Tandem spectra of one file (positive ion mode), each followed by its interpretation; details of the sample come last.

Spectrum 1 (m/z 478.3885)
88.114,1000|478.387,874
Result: Tentative composition C29H52NO4+. A better scan would help confirm this. RT = 594 s

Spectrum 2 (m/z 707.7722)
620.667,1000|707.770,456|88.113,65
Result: By mass alone: 88.113 C5H14N+. Formula candidates: C47H99N2O+ 0.21. RT = 595 s

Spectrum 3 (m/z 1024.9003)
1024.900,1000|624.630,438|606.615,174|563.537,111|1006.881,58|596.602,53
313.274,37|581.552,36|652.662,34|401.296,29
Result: Likely formula C62H119NO9 ([M+H]+, ion C62H120NO9+). What was isolated is the M+2 isotope of that ion. RT = 596 s

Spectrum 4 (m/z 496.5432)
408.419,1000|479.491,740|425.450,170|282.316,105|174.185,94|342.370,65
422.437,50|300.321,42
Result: The ion is C33H70NO+. A better scan would help confirm this. RT = 597 s

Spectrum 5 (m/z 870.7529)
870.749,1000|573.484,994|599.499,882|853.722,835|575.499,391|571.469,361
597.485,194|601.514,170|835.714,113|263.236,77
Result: The ion is C55H100NO6+. RT = 598 s

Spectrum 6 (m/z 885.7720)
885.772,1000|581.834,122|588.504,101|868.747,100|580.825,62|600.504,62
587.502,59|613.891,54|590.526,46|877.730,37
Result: Tentative composition C56H102NO6+. What was isolated is the M+1 isotope of that ion. RT = 611 s

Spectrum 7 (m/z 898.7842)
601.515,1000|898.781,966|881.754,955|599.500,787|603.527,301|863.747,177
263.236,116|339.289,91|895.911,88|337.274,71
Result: The ion is C57H104NO6+. RT = 613 s

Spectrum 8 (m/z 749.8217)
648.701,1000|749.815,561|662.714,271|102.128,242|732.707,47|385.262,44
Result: By mass alone: 102.128 C6H16N+. Formula candidates: C50H105N2O+ 0.33. RT = 615 s

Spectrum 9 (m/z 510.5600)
510.561,1000 (C34H72NO+ (precursor))|272.295,339 (C17H38NO+)|356.389,109 (C23H50NO+)|338.378,84 (C23H48N+)|340.393,52 (C23H50N+)|300.326,35 (C19H42NO+)
Result: Likely formula C34H72NO ([M]+, ion C34H72NO+). RT = 625 s.
Chance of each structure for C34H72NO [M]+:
CCCCCCCCCCCCCCCCC[N+](CCO)(CCCC)CCCCCCCCCCC (in silico) (14%)
none of these (86%)

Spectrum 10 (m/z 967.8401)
967.842,1000 (C61H111N2O6+ (precursor))|882.758,250 (C56H100NO6+)|59.063,30|849.803,15|907.728,13
Result: Tentative composition C61H111N2O6+. This ion alone may not settle the call. RT = 632 s

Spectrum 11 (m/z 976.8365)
976.828,1000 (C63H110NO6+ (precursor))|631.563,101 (C41H75O4+)|959.780,36|116.145,35|908.799,34|88.113,30
603.538,28 (C39H71O4+)|907.762,20 (C58H101NO6+•)|118.087,20|655.570,17
Result: Tentative composition C63H110NO6+. A better scan would help confirm this. RT = 635 s

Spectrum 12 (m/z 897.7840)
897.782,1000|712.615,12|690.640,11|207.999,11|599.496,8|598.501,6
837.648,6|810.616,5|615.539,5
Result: The ion is C56H106NaO6+. This ion alone may not settle the call. RT = 657 s

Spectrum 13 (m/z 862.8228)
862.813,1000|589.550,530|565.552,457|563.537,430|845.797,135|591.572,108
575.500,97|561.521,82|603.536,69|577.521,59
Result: The ion is C55H108NO5+. A better scan would help confirm this. RT = 659 s

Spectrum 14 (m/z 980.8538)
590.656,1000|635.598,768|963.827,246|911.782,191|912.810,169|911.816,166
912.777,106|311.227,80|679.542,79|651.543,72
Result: Tentative composition C61H115NNaO6+. This ion alone may not settle the call. RT = 660 s

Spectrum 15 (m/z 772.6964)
369.350,1000 (C27H45+)|772.693,594 (C53H90NO2+ (precursor))|754.621,45
Result: Probably CE 26:5, C53H86O2, as [M+NH4]+. RT = 668 s

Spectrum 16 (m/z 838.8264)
565.553,1000 (C37H73O3+)|537.520,212|821.791,125 (C53H105O5+)|551.506,113|593.583,111 (C39H77O3+)|579.533,79
761.509,56|779.598,41
Result: Tentative composition C53H108NO5+. RT = 669 s

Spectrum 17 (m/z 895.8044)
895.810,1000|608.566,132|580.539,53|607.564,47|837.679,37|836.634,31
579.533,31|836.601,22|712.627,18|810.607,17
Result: The ion is C57H108NaO5+. This ion alone may not settle the call. RT = 675 s

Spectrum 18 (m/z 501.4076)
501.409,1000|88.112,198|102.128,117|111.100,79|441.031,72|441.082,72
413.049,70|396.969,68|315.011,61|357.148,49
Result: By mass alone: 102.128 C6H16N+, 88.112 C5H14N+. RT = 697 s

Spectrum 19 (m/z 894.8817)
621.619,1000 (C41H81O3+)|835.616,300|593.587,201 (C39H77O3+)|711.629,191|565.559,121 (C37H73O3+)|836.668,115
829.652,95|859.695,85|579.523,80|807.556,74
Result: Tentative composition C57H116NO5+. RT = 703 s

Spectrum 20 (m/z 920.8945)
920.884,1000|647.632,803 (C43H83O3+)|621.614,712 (C41H81O3+)|619.596,140|838.682,134|835.671,127
563.529,118|903.893,109|593.583,101 (C39H77O3+)|591.567,94
Result: Tentative composition C59H118NO5+. RT = 703 s

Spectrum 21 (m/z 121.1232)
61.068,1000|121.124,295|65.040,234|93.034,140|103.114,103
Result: Tentative composition C6H17O2+. Much of the strong signal is not assigned to this ion. RT = 706 s

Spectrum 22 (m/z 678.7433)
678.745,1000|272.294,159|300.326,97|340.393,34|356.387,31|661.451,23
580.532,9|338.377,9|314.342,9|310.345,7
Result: Formula candidates: C46H96NO+ 0.15. RT = 714 s

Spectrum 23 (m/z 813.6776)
813.684,1000 (C47H94N2O6P+ (precursor))|184.073,161 (C5H15NO4P+)|795.681,77|633.640,37|628.552,20|628.526,19
208.000,17 (C5H7NO6P+)|651.648,12 (C46H83O+)|606.551,10|264.268,8 (C18H34N+)
Result: A weak lead: SM 42:2;O2, C47H93N2O6P, [M+H]+. RT = 736 s

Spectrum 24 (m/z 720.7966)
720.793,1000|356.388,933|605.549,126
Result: Formula candidates: C49H102NO+ 0.61. RT = 750 s

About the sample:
Species: Mus musculus
Study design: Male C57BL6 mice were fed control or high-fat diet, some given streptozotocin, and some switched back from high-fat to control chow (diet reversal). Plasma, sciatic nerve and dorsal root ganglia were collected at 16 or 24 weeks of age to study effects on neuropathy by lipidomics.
Material: dorsal root ganglia
Strain: C57BL/6
Treatment: high-fat diet plus streptozotocin
Time: 16 weeks of age
Title: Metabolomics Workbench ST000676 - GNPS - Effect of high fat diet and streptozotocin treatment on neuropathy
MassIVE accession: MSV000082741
